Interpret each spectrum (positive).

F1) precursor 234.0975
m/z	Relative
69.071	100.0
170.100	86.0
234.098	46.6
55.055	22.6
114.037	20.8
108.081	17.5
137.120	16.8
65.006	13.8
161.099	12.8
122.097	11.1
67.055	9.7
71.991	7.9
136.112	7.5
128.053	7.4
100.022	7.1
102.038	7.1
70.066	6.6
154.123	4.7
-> [M+H]+ of C10H19NOS2, probably 1-isothiocyanato-8-methanesulfinyloctane, C[S+]([O-])CCCCCCCCN=C=S. Confidence 0.81. RT = 1048 s.
Possible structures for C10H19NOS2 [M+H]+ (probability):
  1-isothiocyanato-8-methanesulfinyloctane, C[S+]([O-])CCCCCCCCN=C=S (0.81)
  something else (0.19)
Annotated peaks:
  55.055 C4H7+
  65.006 CH5OS+
  67.055 C5H7+
  69.071 C5H9+
  70.066 C4H8N+
  71.991 C2H2NS+
  100.022 C4H6NS+
  102.038 C4H8NS+
  108.081 C7H10N+
  114.037 C5H8NS+
  122.097 C8H12N+
  128.053 C6H10NS+
  136.112 C9H14N+ (loss of CH6OS2)
  154.123 C9H16NO+ (loss of CH4S2)
  161.099 C8H17OS+ (loss of C2H3NS)
  170.100 C9H16NS+ (loss of CH4OS)
  234.098 precursor

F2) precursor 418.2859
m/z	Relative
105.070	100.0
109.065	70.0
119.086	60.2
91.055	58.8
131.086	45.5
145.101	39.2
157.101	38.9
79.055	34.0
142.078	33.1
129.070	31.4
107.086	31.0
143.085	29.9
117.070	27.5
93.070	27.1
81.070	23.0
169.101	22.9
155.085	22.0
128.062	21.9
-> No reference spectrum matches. Candidate ion formulas, none certain: C25H41NO2P+ (score 0.16, explains 100%); C27H36N3O+ (score 0.09, explains 100%). By mass alone: 169.101 C13H13+, 157.101 C12H13+, 155.085 C12H11+, 145.101 C11H13+, 143.085 C11H11+, 131.086 C10H11+, 129.070 C10H9+, 119.086 C9H11+, 117.070 C9H9+, 109.065 C7H9O+, 107.086 C8H11+, 105.070 C8H9+, 93.070 C7H9+, 91.055 C7H7+, 81.070 C6H9+, 79.055 C6H7+. RT = 1095 s

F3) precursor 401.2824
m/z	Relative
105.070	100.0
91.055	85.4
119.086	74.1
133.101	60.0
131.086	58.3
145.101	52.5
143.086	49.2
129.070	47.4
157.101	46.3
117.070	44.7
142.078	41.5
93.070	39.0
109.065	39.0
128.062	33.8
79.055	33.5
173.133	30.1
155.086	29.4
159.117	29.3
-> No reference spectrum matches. Candidate ion formulas, none certain: C29H37O+ (score 0.84, explains 100%). If C29H37O+: fragments: 173.133 C13H17+, 159.117 C12H15+, 157.101 C12H13+, 155.086 C12H11+, 145.101 C11H13+, 143.086 C11H11+, 133.101 C10H13+, 131.086 C10H11+, 129.070 C10H9+, 119.086 C9H11+, 117.070 C9H9+, 109.065 C7H9O+, 105.070 C8H9+, 93.070 C7H9+, 91.055 C7H7+, 79.055 C6H7+. RT = 1094 s

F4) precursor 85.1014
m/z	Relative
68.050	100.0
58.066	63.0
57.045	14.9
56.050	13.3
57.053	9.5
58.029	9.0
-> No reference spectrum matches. No confident formula. RT = 1031 s

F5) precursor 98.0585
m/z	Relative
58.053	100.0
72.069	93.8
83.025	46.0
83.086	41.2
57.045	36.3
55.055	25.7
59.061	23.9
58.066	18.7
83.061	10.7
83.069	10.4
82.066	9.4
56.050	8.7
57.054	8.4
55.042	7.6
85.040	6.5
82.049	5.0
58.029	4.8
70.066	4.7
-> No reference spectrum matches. No confident formula. By mass alone: 58.066 C3H8N+, 57.045 C2H5N2+, 56.050 C3H6N+. RT = 1032 s

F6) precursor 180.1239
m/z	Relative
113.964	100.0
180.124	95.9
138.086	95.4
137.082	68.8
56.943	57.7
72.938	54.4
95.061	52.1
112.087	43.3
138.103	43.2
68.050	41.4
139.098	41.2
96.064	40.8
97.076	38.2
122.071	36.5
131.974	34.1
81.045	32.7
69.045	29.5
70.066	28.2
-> Best ion formula, uncertain: C8H14N5+. Confidence 0.81. RT = 1225 s.
Annotated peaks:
  68.050 C4H6N+
  69.045 C3H5N2+
  70.066 C4H8N+
  81.045 C4H5N2+ (loss of C4H9N3)
  95.061 C5H7N2+ (loss of C3H7N3)
  97.076 C5H9N2+ (loss of C3H5N3)
  112.087 C5H10N3+ (loss of C3H4N2)
  122.071 C6H8N3+ (loss of C2H6N2)
  137.082 C6H9N4+ (loss of C2H5N)
  138.103 C7H12N3+ (loss of CH2N2)
  139.098 C6H11N4+ (loss of C2H3N)
  180.124 precursor

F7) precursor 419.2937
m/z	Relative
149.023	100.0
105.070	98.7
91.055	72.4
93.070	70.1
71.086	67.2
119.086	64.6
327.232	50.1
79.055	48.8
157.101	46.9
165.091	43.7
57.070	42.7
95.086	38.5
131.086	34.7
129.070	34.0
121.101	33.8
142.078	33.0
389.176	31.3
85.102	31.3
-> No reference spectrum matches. No confident formula. By mass alone: 157.101 C12H13+, 131.086 C10H11+, 129.070 C10H9+, 121.101 C9H13+, 119.086 C9H11+, 105.070 C8H9+, 95.086 C7H11+, 93.070 C7H9+, 91.055 C7H7+, 85.102 C6H13+, 79.055 C6H7+, 71.086 C5H11+, 57.070 C4H9+. RT = 1226 s

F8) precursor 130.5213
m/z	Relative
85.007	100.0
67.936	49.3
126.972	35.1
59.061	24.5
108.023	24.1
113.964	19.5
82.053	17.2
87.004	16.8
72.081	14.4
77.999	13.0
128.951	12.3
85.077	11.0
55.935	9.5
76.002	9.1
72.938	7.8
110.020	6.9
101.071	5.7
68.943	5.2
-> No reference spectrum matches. No confident formula. RT = 1035 s

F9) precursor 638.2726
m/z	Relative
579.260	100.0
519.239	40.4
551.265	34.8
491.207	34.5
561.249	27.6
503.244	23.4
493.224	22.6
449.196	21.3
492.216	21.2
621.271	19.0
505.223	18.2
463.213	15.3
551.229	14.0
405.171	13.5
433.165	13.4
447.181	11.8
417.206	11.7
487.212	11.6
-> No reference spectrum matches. No confident formula. Losses from the precursor: C6H10O4 to 492.216. RT = 1226 s

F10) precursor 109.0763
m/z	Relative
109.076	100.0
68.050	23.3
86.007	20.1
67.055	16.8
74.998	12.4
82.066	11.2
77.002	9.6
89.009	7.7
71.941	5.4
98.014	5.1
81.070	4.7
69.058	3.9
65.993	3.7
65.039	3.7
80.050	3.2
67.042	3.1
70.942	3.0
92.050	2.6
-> The ion is C6H9N2+. This scan alone may not settle the call. RT = 1036 s

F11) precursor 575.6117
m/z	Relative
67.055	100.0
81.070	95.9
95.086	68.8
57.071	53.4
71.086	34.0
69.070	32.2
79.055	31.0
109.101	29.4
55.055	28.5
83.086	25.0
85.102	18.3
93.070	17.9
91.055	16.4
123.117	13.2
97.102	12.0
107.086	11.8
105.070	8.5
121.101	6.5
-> Best ion formula, uncertain: C40H79O+. Confidence 0.81. RT = 1025 s.
Annotated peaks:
  55.055 C4H7+
  57.071 C4H9+
  67.055 C5H7+
  69.070 C5H9+
  71.086 C5H11+
  79.055 C6H7+
  81.070 C6H9+
  83.086 C6H11+
  85.102 C6H13+
  93.070 C7H9+
  95.086 C7H11+
  97.102 C7H13+
  107.086 C8H11+
  109.101 C8H13+
  121.101 C9H13+
  123.117 C9H15+

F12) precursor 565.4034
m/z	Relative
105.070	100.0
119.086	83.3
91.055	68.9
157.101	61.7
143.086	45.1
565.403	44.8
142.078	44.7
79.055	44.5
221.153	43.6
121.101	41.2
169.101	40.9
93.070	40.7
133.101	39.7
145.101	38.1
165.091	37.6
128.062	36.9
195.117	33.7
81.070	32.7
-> Tentatively CC(C#CC1=C(C)CC(O)CC1(C)C)=CC=CC(C)=CC=CC=C(C)C=CC=C(C)C#CC1C(C)=CC(O)CC1(C)C or a related isomer (C40H52O2, [M+H]+). Likely class: Prenol lipids. Confidence 0.50. RT = 1108 s.
Possible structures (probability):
  violaxanthin, CC(C=CC=C(C)C=CC12OC1(C)CC(O)CC2(C)C)=CC=CC=C(C)C=CC=C(C)C=CC12OC1(C)CC(O)CC2(C)C as [M+H-2H2O]+ (0.05)
  CC(C#CC1=C(C)CC(O)CC1(C)C)=CC=CC(C)=CC=CC=C(C)C=CC=C(C)C#CC1C(C)=CC(O)CC1(C)C as [M+H]+ (0.05)
  something else (0.90)
Annotated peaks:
  79.055 C6H7+
  81.070 C6H9+
  91.055 C7H7+
  93.070 C7H9+
  105.070 C8H9+
  119.086 C9H11+
  121.101 C9H13+
  128.062 C10H8+•
  133.101 C10H13+
  142.078 C11H10+•
  143.086 C11H11+
  145.101 C11H13+
  157.101 C12H13+
  165.091 C10H13O2+
  169.101 C13H13+
  195.117 C15H15+
  221.153 C14H21O2+
  565.403 precursor

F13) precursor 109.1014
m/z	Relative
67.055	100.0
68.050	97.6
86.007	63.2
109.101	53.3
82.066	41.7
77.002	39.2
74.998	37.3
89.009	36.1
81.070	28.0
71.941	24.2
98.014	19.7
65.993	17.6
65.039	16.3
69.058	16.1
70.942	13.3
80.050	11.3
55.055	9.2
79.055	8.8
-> Best ion formula, uncertain: C8H13+. May be an in-source fragment. RT = 1025 s

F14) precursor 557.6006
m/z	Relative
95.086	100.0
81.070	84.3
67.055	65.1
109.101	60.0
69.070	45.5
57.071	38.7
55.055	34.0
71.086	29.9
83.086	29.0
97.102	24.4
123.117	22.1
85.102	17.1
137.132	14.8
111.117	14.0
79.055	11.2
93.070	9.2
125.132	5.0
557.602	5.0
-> Best ion formula, uncertain: C40H77+. Confidence 0.87. RT = 1025 s.
Annotated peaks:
  55.055 C4H7+
  57.071 C4H9+
  67.055 C5H7+
  69.070 C5H9+
  71.086 C5H11+
  79.055 C6H7+
  81.070 C6H9+
  83.086 C6H11+
  85.102 C6H13+
  93.070 C7H9+
  95.086 C7H11+
  97.102 C7H13+
  109.101 C8H13+
  111.117 C8H15+
  123.117 C9H15+
  125.132 C9H17+
  137.132 C10H17+
  557.602 precursor

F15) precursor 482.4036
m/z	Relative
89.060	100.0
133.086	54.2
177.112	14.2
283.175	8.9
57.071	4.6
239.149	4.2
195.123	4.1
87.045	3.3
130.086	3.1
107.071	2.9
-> Ion C25H56NO7+, likely [M+NH4]+ of C25H52O7; structure open. Likely class: Organooxygen compounds. Confidence 0.87. RT = 1123 s.
Possible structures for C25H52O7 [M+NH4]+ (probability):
  CCCCCCCCCCCCCOCCOCCOCCOCCOCCOCCO (0.15)
  CCCCCCCCCCCC(C)OCCOCCOCCOCCOCCOCCO (in silico) (0.08)
  something else (0.77)
Annotated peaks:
  57.071 C4H9+
  195.123 C8H19O5+
  239.149 C10H23O6+
  283.175 C12H27O7+

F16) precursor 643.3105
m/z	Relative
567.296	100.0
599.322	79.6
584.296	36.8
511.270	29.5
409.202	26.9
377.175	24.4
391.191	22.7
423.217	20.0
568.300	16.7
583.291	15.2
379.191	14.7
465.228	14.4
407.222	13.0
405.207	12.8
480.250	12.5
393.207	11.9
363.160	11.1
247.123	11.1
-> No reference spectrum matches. No confident formula. Losses from the precursor: CO2 to 599.322, C2H4O2 to 583.291, C5H8O4 to 511.270. RT = 1162 s

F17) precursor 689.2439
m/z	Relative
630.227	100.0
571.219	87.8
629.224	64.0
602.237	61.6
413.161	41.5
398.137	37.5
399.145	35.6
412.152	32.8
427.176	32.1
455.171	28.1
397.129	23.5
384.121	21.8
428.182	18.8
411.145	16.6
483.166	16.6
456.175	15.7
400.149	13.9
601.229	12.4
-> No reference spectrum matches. No confident formula. Losses from the precursor: C2H4O2 to 629.224. RT = 1008 s

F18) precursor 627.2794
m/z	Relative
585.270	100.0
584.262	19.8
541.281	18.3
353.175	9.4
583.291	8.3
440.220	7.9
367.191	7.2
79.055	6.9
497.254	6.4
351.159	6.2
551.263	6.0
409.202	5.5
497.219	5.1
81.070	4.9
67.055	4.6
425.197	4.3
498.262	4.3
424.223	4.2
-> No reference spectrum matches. Candidate ion formulas, none certain: C34H43O11+ (score 0.79, explains 97%). The first would be C34H42O11 as [M+H]+. If C34H43O11+: main product ions: 585.270 C32H41O10+, 583.291 C33H43O9+, 551.263 C32H39O8+, 541.281 C31H41O8+, 497.254 C29H37O7+, 497.219 C28H33O8+, 425.197 C25H29O6+, 409.202 C25H29O5+, 367.191 C23H27O4+, 353.175 C22H25O4+, 351.159 C22H23O4+, 81.070 C6H9+, 79.055 C6H7+, 67.055 C5H7+. Losses from the precursor: C2H2O to 585.270, C3H2O3 to 541.281. RT = 1143 s

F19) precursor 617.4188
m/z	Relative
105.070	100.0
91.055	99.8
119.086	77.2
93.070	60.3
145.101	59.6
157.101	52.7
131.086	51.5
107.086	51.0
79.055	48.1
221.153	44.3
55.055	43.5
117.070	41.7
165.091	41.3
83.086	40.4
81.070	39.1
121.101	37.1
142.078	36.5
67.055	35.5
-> Best ion formula, uncertain: C40H57O5+. Confidence 0.77. RT = 1114 s.
Annotated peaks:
  55.055 C4H7+
  67.055 C5H7+
  79.055 C6H7+
  81.070 C6H9+
  83.086 C6H11+
  91.055 C7H7+
  93.070 C7H9+
  105.070 C8H9+
  107.086 C8H11+
  117.070 C9H9+
  119.086 C9H11+
  121.101 C9H13+
  131.086 C10H11+
  142.078 C11H10+•
  145.101 C11H13+
  157.101 C12H13+
  165.091 C10H13O2+
  221.153 C14H21O2+

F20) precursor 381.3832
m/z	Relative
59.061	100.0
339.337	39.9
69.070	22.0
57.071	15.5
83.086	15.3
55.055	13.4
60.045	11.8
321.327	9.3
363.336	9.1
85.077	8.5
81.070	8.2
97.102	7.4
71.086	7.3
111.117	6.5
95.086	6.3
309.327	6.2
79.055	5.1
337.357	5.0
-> Best ion formula, uncertain: C24H49N2O+. Confidence 0.80. RT = 1031 s.
Annotated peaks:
  55.055 C4H7+
  57.071 C4H9+
  59.061 C2H7N2+
  60.045 C2H6NO+
  69.070 C5H9+
  71.086 C5H11+
  79.055 C6H7+
  81.070 C6H9+
  83.086 C6H11+
  85.077 C4H9N2+
  95.086 C7H11+
  97.102 C7H13+
  111.117 C8H15+
  309.327 C20H41N2+ (loss of C4H8O)
  321.327 C21H41N2+ (loss of C3H8O)
  339.337 C21H43N2O+ (loss of C3H6)

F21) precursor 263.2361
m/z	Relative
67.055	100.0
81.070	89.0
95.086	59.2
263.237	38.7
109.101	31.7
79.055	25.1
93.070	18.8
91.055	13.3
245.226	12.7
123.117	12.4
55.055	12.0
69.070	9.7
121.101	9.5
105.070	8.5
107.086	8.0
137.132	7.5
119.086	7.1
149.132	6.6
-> The ion is C18H31O+. Likely class: Fatty Acyls. Confidence 1.00. RT = 1104 s.
Annotated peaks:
  55.055 C4H7+
  67.055 C5H7+
  69.070 C5H9+
  79.055 C6H7+
  81.070 C6H9+
  91.055 C7H7+
  93.070 C7H9+
  95.086 C7H11+
  105.070 C8H9+
  107.086 C8H11+
  109.101 C8H13+
  119.086 C9H11+
  121.101 C9H13+
  123.117 C9H15+
  137.132 C10H17+
  149.132 C11H17+
  245.226 C18H29+ (loss of H2O)
  263.237 precursor

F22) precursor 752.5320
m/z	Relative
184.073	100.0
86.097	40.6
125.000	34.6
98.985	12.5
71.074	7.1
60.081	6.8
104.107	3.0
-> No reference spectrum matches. No confident formula. By mass alone: 86.097 C5H12N+, 60.081 C3H10N+. RT = 1004 s

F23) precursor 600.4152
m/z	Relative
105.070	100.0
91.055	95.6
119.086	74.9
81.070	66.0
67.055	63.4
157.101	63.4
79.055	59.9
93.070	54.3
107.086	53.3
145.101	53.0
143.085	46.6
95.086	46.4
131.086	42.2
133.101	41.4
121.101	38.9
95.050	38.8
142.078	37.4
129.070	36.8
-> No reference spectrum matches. Candidate ion formulas, none certain: C36H59NO4P+ (score 0.09, explains 100%). By mass alone: 157.101 C12H13+, 145.101 C11H13+, 143.085 C11H11+, 133.101 C10H13+, 131.086 C10H11+, 129.070 C10H9+, 121.101 C9H13+, 119.086 C9H11+, 107.086 C8H11+, 105.070 C8H9+, 95.086 C7H11+, 95.050 C6H7O+, 93.070 C7H9+, 91.055 C7H7+, 81.070 C6H9+, 79.055 C6H7+, 67.055 C5H7+. RT = 1093 s

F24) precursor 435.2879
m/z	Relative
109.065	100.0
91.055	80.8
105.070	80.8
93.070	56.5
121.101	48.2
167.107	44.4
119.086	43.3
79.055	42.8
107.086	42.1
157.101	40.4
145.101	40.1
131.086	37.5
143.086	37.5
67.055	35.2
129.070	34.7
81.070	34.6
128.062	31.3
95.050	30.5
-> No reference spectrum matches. Candidate ion formulas, none certain: C29H39O3+ (score 0.81, explains 100%). If C29H39O3+: main product ions: 167.107 C10H15O2+, 157.101 C12H13+, 145.101 C11H13+, 143.086 C11H11+, 131.086 C10H11+, 129.070 C10H9+, 121.101 C9H13+, 119.086 C9H11+, 109.065 C7H9O+, 107.086 C8H11+, 105.070 C8H9+, 95.050 C6H7O+, 93.070 C7H9+, 91.055 C7H7+, 81.070 C6H9+, 79.055 C6H7+, 67.055 C5H7+. RT = 1106 s

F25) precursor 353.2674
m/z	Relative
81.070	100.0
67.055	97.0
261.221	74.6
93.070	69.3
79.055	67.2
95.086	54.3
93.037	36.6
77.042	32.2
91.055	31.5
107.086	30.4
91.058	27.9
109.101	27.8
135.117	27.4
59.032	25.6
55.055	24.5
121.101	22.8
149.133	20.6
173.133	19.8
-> Tentatively the lipid MG 18:3 (C21H36O4, [M+H]+). Confidence 0.55. RT = 1049 s.
Annotated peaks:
  55.055 C4H7+
  67.055 C5H7+
  79.055 C6H7+
  81.070 C6H9+
  91.055 C7H7+
  93.070 C7H9+
  95.086 C7H11+
  107.086 C8H11+
  109.101 C8H13+
  121.101 C9H13+
  135.117 C10H15+
  149.133 C11H17+
  173.133 C13H17+
  261.221 C18H29O+ (loss of C3H8O3)

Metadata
Organism or sample type: Arabidopsis thaliana
Instrument: Q Exactive
Treatment: wounding
Method: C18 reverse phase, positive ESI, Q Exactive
Genotype: wild type (Col)
Time: 3 h after wounding
Setting: far-red enriched light
Extract: methanol-water (1:1)
Material: leaves
Dataset: Athaliana WT mutant 0-6h positive mode
